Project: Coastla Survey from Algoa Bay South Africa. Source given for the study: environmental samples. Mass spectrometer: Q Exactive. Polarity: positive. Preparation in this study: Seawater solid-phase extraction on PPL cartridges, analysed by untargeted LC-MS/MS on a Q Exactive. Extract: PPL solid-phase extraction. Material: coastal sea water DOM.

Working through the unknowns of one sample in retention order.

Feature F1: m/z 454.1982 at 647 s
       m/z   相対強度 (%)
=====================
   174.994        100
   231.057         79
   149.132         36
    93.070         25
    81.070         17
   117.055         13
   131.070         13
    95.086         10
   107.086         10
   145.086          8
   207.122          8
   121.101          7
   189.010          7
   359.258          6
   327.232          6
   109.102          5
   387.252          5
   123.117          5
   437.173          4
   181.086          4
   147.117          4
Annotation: Small ions: 149.132 C11H17+, 145.086 C7H13O3+, 131.070 C6H11O3+, 123.117 C9H15+, 121.101 C9H13+, 117.055 C5H9O3+, 109.102 C8H13+, 107.086 C8H11+, 95.086 C7H11+, 93.070 C7H9+, 81.070 C6H9+. Tentative formulas, best first: C19H33N3NaO6S+ 0.30. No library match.

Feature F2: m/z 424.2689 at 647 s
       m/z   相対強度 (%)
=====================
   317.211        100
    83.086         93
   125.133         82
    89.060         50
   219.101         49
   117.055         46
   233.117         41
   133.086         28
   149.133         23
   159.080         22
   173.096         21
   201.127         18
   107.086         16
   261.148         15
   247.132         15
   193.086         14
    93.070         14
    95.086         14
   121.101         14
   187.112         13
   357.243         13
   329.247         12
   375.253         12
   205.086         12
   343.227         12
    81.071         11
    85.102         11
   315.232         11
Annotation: Likely formula C23H34O6 ([M+NH4]+, ion C23H38NO6+). (p = 0.86).
Peak assignments: 343.227 C22H31O3+ | 317.211 C20H29O3+ | 315.232 C21H31O2+ | 261.148 C16H21O3+ | 233.117 C14H17O3+ | 219.101 C13H15O3+ | 205.086 C12H13O3+ | 201.127 C14H17O+ | 193.086 C11H13O3+ | 187.112 C13H15O+ | 173.096 C12H13O+ | 159.080 C11H11O+ | 149.133 C11H17+ | 125.133 C9H17+ | 121.101 C9H13+ | 117.055 C5H9O3+ | 107.086 C8H11+ | 95.086 C7H11+ | 93.070 C7H9+ | 85.102 C6H13+ | 83.086 C6H11+ | 81.071 C6H9+

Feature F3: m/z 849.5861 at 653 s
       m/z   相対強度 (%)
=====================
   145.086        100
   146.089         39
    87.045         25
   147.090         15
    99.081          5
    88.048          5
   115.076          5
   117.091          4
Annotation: Small ions: 145.086 C7H13O3+, 115.076 C6H11O2+, 99.081 C6H11O+, 87.045 C4H7O2+. No formula scored well. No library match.

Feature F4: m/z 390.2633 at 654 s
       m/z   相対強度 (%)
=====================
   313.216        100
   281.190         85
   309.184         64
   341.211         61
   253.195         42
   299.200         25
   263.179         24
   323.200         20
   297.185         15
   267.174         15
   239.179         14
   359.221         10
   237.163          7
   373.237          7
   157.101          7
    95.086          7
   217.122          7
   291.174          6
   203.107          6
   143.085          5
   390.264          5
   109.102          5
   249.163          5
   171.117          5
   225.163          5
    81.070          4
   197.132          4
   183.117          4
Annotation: Likely formula C23H32O4 ([M+NH4]+, ion C23H36NO4+). (p = 0.95).
Peak assignments: 390.264 precursor | 373.237 C23H33O4+ | 341.211 C22H29O3+ | 323.200 C22H27O2+ | 299.200 C20H27O2+ | 297.185 C20H25O2+ | 291.174 C21H23O+ | 281.190 C20H25O+ | 263.179 C20H23+ | 253.195 C19H25+ | 239.179 C18H23+ | 225.163 C17H21+ | 217.122 C14H17O2+ | 203.107 C13H15O2+ | 197.132 C15H17+ | 183.117 C14H15+ | 171.117 C13H15+ | 157.101 C12H13+ | 143.085 C11H11+ | 109.102 C8H13+ | 95.086 C7H11+ | 81.070 C6H9+

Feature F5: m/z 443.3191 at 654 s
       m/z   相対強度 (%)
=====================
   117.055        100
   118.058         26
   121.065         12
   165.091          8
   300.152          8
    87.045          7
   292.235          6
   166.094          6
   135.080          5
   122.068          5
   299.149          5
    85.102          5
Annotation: Tentative composition C24H44NO6+. What was isolated is the M+1 isotope of that ion. (p = 0.68)

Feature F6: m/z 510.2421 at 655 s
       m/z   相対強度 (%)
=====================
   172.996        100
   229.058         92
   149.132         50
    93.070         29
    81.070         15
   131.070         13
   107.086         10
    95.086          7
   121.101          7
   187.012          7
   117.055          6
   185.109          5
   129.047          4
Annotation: Small ions: 149.132 C11H17+, 131.070 C6H11O3+, 121.101 C9H13+, 117.055 C5H9O3+, 107.086 C8H11+, 95.086 C7H11+, 93.070 C7H9+, 81.070 C6H9+. No formula scored well. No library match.

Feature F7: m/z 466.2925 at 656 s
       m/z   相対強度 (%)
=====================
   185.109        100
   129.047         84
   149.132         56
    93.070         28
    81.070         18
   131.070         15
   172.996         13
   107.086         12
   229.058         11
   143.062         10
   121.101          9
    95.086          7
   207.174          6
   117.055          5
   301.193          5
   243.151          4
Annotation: Tentative composition C24H45KNO5+. Another ion of the same compound would help confirm this. Some main peaks are unassigned, so the spectrum may be mixed.

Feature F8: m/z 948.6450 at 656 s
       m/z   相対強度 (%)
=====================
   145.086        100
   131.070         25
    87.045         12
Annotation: Small ions: 145.086 C7H13O3+, 131.070 C6H11O3+, 87.045 C4H7O2+. No formula scored well. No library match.

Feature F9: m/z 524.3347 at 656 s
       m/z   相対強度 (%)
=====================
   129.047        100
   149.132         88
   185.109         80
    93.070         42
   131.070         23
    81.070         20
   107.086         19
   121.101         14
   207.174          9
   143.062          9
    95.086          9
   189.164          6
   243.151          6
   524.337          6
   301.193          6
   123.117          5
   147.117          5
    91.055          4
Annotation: Tentative formulas, best first: C25H51NO8P+ 0.54. If right, neutral C25H50NO8P, [M+H]+. If C25H51NO8P+: fragments: 301.193 C16H30O3P+, 207.174 C14H23O+, 189.164 C14H21+, 149.132 C11H17+, 147.117 C11H15+, 131.070 C6H11O3+, 123.117 C9H15+, 121.101 C9H13+, 107.086 C8H11+, 95.086 C7H11+, 93.070 C7H9+, 91.055 C7H7+, 81.070 C6H9+. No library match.

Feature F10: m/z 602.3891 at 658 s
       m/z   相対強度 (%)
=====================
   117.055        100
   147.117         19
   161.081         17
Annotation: Tentative formulas, best first: C31H56NO10+ 0.81. If C31H56NO10+: fragment formulas: 161.081 C7H13O4+, 147.117 C11H15+, 117.055 C5H9O3+. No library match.

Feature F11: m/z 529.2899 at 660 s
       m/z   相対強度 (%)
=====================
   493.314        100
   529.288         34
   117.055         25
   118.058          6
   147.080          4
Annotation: Precursor loses HCl to 493.314. Small ions: 117.055 C5H9O3+. No formula scored well. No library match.

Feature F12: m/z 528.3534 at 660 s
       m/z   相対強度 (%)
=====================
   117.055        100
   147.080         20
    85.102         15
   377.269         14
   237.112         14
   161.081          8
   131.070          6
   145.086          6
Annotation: Tentative composition C28H50NO8+. (p = 0.57).
Peak assignments: 377.269 C23H37O4+ | 237.112 C13H17O4+ | 161.081 C7H13O4+ | 147.080 C10H11O+ | 145.086 C7H13O3+ | 131.070 C6H11O3+ | 117.055 C5H9O3+ | 85.102 C6H13+

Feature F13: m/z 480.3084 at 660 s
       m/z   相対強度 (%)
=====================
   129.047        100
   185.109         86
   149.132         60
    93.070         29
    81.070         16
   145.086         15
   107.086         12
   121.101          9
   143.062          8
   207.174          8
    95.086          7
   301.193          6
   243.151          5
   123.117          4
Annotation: Likely formula C24H43ClO6 ([M+NH4]+, ion C24H47ClNO6+). (p = 0.82).
Peak assignments: 301.193 C17H30ClO2+ | 243.151 C14H24ClO+ | 207.174 C14H23O+ | 185.109 C11H18Cl+ | 149.132 C11H17+ | 145.086 C7H13O3+ | 143.062 C8H12Cl+ | 129.047 C7H10Cl+ | 123.117 C9H15+ | 121.101 C9H13+ | 107.086 C8H11+ | 95.086 C7H11+ | 93.070 C7H9+ | 81.070 C6H9+

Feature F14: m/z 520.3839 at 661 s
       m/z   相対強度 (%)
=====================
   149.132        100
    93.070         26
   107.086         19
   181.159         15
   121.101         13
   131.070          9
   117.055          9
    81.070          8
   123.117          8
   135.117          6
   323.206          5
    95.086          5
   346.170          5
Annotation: Tentative composition C27H54NO8+. (p = 0.52).
Peak assignments: 323.206 C15H31O7+ | 181.159 C12H21O+ | 149.132 C11H17+ | 135.117 C10H15+ | 131.070 C6H11O3+ | 123.117 C9H15+ | 121.101 C9H13+ | 117.055 C5H9O3+ | 107.086 C8H11+ | 95.086 C7H11+ | 93.070 C7H9+ | 81.070 C6H9+

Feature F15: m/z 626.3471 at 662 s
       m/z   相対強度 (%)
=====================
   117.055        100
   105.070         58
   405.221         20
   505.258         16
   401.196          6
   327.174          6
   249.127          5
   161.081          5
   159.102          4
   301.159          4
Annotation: Tentative composition C39H48NO6+. (p = 0.72).
Peak assignments: 505.258 C31H37O6+ | 405.221 C30H29O+ | 401.196 C23H29O6+ | 327.174 C24H23O+ | 301.159 C22H21O+ | 249.127 C18H17O+ | 161.081 C7H13O4+ | 159.102 C8H15O3+ | 117.055 C5H9O3+ | 105.070 C8H9+

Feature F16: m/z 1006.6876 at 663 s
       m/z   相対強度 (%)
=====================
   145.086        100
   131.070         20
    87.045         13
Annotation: Small ions: 145.086 C7H13O3+, 131.070 C6H11O3+, 87.045 C4H7O2+. No formula scored well. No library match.

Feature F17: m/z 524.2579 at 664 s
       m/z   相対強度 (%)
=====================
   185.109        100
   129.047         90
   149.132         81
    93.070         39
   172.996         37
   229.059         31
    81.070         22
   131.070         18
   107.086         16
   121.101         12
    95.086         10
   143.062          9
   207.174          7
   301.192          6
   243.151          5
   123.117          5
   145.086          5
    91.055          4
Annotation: Small ions: 149.132 C11H17+, 131.070 C6H11O3+, 121.101 C9H13+, 107.086 C8H11+, 95.086 C7H11+, 93.070 C7H9+, 81.070 C6H9+. No formula scored well. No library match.

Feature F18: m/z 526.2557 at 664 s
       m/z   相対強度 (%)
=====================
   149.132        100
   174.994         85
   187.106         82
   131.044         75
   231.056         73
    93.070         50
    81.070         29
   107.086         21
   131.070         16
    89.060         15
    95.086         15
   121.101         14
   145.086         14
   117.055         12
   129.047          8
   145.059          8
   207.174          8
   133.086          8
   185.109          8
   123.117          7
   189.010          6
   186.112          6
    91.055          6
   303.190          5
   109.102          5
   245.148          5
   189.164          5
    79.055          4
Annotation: Small ions: 149.132 C11H17+, 145.086 C7H13O3+, 133.086 C6H13O3+, 131.070 C6H11O3+, 123.117 C9H15+, 121.101 C9H13+, 117.055 C5H9O3+, 107.086 C8H11+, 95.086 C7H11+, 93.070 C7H9+, 91.055 C7H7+, 89.060 C4H9O2+, 81.070 C6H9+. No formula scored well. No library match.

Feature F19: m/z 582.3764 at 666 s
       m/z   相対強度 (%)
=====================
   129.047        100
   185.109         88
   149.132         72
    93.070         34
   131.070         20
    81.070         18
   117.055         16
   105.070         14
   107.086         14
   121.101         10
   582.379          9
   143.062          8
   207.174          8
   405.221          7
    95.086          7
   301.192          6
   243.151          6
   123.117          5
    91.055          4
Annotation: Tentative formulas, best first: C28H57NO9P+ 0.83. If right, neutral C28H56NO9P, [M+H]+. If C28H57NO9P+: peaks explained: 207.174 C14H23O+, 149.132 C11H17+, 131.070 C6H11O3+, 123.117 C9H15+, 121.101 C9H13+, 117.055 C5H9O3+, 107.086 C8H11+, 105.070 C8H9+, 95.086 C7H11+, 93.070 C7H9+, 91.055 C7H7+, 81.070 C6H9+. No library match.
